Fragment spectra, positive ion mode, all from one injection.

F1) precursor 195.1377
strong (>30%): 195.1378 [precursor] 148.9769 135.1167 [C10H15+ (loss of C2H4O2)] 131.9742 113.9636 93.0699 [C7H9+ (loss of C5H10O2)] 81.0700 [C6H9+ (loss of C6H10O2)]
medium (5-30%): 159.1169 [C12H15+ (loss of 2 H2O)] 149.1324 [C11H17+ (loss of CH2O2)] 133.1010 [C10H13+ (loss of C2H6O2)] 130.9663 95.0855 [C7H11+ (loss of C5H8O2)] 72.9373 67.0546 [C5H7+ (loss of C7H12O2)]
-> C12H19O2+; most likely C12H18O2 as [M+H]+. No structure assigned. (p = 0.93). It comes off at 5.1 min.

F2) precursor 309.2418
strong (>30%): 309.2414 [precursor] 277.2157 [C18H29O2+ (loss of CH4O)] 151.1116 [C10H15O+ (loss of C9H18O2)] 135.1166 [C10H15+ (loss of C9H18O3)] 123.0803 [C8H11O+ (loss of C11H22O2)] 107.0854 [C8H11+] 99.0803 [C6H11O+] 95.0854 [C7H11+] 93.0698 [C7H9+] 81.0700 [C6H9+] 79.0543 [C6H7+] 71.0858 [C5H11+] 69.0701 [C5H9+] 67.0545 [C5H7+]
-> Probably FA 18:3;O methyl ester, C19H32O3, as [M+H]+. (p = 0.73). It comes off at 5.1 min.

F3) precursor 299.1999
strong (>30%): 299.1999 [precursor]
medium (5-30%): 281.1901 [C20H25O+ (loss of H2O)] 271.2053 [C19H27O+ (loss of CO)] 253.1951 [C19H25+ (loss of CH2O2)] 245.0470 215.1436 [C15H19O+ (loss of C5H8O)] 187.1124 [C13H15O+ (loss of C7H12O)] 185.0961 [C13H13O+ (loss of C7H14O)] 183.1167 [C14H15+ (loss of C6H12O2)] 169.1016 [C13H13+ (loss of C7H14O2)] 157.1013 [C12H13+ (loss of C8H14O2)] 155.0851 [C12H11+ (loss of C8H16O2)] 129.0697 [C10H9+ (loss of C10H18O2)] 119.0856 [C9H11+ (loss of C11H16O2)]
-> Composition C20H27O2+; not identified further. (p = 1.00). It comes off at 5.2 min.

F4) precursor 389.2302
strong (>30%): 389.2303 [precursor]
medium (5-30%): 349.1469 133.0647 [C9H9O+] 129.0543 [C6H9O3+] 107.0490 [C7H7O+] 99.0803 [C6H11O+] 81.0699 [C6H9+] 71.0858 [C5H11+]
weak (<5%): 255.1745 [C18H23O+ (loss of C3H11NaO4)] 231.1372 [C15H19O2+ (loss of C6H15NaO3)] 157.1010 [C12H13+] 91.0542 [C7H7+] 79.0545 [C6H7+] 57.0339 [C3H5O+]
-> Tentative composition C21H34NaO5+. This scan alone may not settle the call. (p = 0.69). It comes off at 5.2 min.

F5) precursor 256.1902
strong (>30%): 256.1907 [precursor] 210.1848 [C13H24NO+ (loss of CH2O2)]
medium (5-30%): 233.9010 232.9276 211.1893 171.1170 [C13H15+ (loss of CH11NO3)] 158.1179 [C8H16NO2+ (loss of C6H10O)] 145.1009 [C11H13+ (loss of C3H13NO3)] 112.1117 [C7H14N+ (loss of C7H12O3)] 109.1010 [C8H13+ (loss of C6H13NO3)] 97.0646 [C6H9O+ (loss of C8H17NO2)] 84.0810 [C5H10N+ (loss of C9H16O3)] 81.0698 [C6H9+ (loss of C8H17NO3)] 67.0546 [C5H7+ (loss of C9H19NO3)]
-> C14H26NO3+; most likely C14H25NO3 as [M+H]+. No structure assigned. (p = 0.85). It comes off at 5.2 min.

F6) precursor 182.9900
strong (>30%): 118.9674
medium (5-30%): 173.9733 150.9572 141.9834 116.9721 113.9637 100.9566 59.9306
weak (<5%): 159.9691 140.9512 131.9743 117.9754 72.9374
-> Likely inorganic or metal-containing ion. (p = 0.80). It comes off at 5.3 min.

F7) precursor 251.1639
strong (>30%): 251.1635 [precursor] 159.1169 [C12H15+ (loss of C3H8O3)] 98.9844 93.0699 [C7H9+ (loss of C8H14O3)] 81.0700 [C6H9+ (loss of C9H14O3)] 67.0545 [C5H7+ (loss of C10H16O3)]
medium (5-30%): 135.1166 [C10H15+ (loss of C5H8O3)] 133.1011 [C10H13+ (loss of C5H10O3)] 131.0858 [C10H11+ (loss of C5H12O3)] 117.0700 [C9H9+ (loss of C6H14O3)] 107.0855 [C8H11+ (loss of C7H12O3)] 95.0854 [C7H11+ (loss of C8H12O3)] 91.0542 [C7H7+ (loss of C8H16O3)] 79.0544 [C6H7+ (loss of C9H16O3)]
-> Composition C15H23O3+; not identified further. (p = 1.00). It comes off at 5.3 min.

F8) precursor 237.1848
strong (>30%): 237.1842 [precursor] 109.1012 [C8H13+ (loss of C7H12O2)] 95.0855 [C7H11+ (loss of C8H14O2)] 81.0701 [C6H9+ (loss of C9H16O2)] 67.0546 [C5H7+ (loss of C10H18O2)]
medium (5-30%): 213.9231 205.0861 145.1015 123.1168 [C9H15+ (loss of C6H10O2)] 121.1014 [C9H13+ (loss of C6H12O2)] 107.0852 [C8H11+ (loss of C7H14O2)] 95.0493 [C6H7O+ (loss of C9H18O)] 93.0699 [C7H9+ (loss of C8H16O2)]
weak (<5%): 163.1116 [C11H15O+ (loss of C4H10O)]
-> Tentatively the lipid FA 15:3 (C15H24O2, [M+H]+). (p = 0.53). It comes off at 5.3 min.

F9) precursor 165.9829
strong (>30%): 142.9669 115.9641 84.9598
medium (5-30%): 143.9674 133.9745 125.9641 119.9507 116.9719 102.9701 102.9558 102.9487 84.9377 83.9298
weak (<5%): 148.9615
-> Likely inorganic or metal-containing ion. (p = 0.80). It comes off at 5.3 min.

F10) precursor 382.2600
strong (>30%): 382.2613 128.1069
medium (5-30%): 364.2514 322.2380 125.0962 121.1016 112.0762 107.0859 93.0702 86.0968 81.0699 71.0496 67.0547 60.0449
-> Mass differences fit C2H4O2 to 322.2380. Low-mass fragments fit 128.1069 C7H14NO+, 125.0962 C8H13O+, 121.1016 C9H13+, 112.0762 C6H10NO+, 107.0859 C8H11+, 93.0702 C7H9+, 86.0968 C5H12N+, 81.0699 C6H9+, 71.0496 C4H7O+, 67.0547 C5H7+, 60.0449 C2H6NO+. It comes off at 5.3 min.

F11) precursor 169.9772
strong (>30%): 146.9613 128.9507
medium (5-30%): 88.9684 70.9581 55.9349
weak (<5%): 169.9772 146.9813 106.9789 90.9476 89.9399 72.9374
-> Likely inorganic or metal-containing ion. (p = 0.80). It comes off at 5.3 min.

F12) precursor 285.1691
strong (>30%): 285.1671 233.8996 211.1331 193.1225 175.1120 119.0856 105.0701 95.0491 85.0285 83.0856 81.0699 81.0336 79.0545 67.0545
-> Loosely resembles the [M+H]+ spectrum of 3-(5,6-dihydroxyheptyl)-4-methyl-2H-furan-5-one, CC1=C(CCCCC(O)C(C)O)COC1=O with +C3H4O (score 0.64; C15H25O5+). Ranked ion formulas (unconfirmed): C15H25O5+, score 0.79. If C15H25O5+: peaks explained: 211.1331 C12H19O3+, 193.1225 C12H17O2+, 175.1120 C12H15O+, 119.0856 C9H11+, 105.0701 C8H9+, 95.0491 C6H7O+, 85.0285 C4H5O2+, 83.0856 C6H11+, 81.0699 C6H9+, 81.0336 C5H5O+, 79.0545 C6H7+, 67.0545 C5H7+. It comes off at 5.4 min.

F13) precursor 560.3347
strong (>30%): 184.0732 [C5H15NO4P+] 104.1069 [C5H14NO+]
medium (5-30%): 124.9996 [C2H6O4P+] 86.0963 [C5H12N+]
weak (<5%): 60.0813 [C3H10N+]
-> C28H51NO8P+; most likely C28H50NO8P as [M+H]+. No structure assigned. (p = 0.97). It comes off at 5.4 min.

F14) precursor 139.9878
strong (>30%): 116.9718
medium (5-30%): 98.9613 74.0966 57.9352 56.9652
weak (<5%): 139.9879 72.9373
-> Likely inorganic or metal-containing ion. This scan alone may not settle the call. (p = 0.78). It comes off at 5.4 min.

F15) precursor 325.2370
strong (>30%): 293.2106 [C18H29O3+ (loss of CH4O)] 275.1996 [C18H27O2+ (loss of CH6O2)] 163.1116 [C11H15O+ (loss of C8H18O3)] 125.0961 [C8H13O+] 111.0804 [C7H11O+] 99.0802 [C6H11O+] 95.0492 [C6H7O+] 93.0699 [C7H9+] 83.0856 [C6H11+] 81.0701 [C6H9+] 71.0858 [C5H11+] 67.0545 [C5H7+]
medium (5-30%): 107.0856 [C8H11+] 95.0854 [C7H11+]
-> Tentatively the lipid FA 18:3;O2 methyl ester (C19H32O4, [M+H]+). (p = 0.60). It comes off at 5.4 min.

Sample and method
Source: Mus musculus
Acquired on: Q Exactive
Extract: methanol-water (1:1)
Material: kidney
Sex: female
Method: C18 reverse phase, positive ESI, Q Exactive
Project: ABX 3D Mouse Plates 17-21
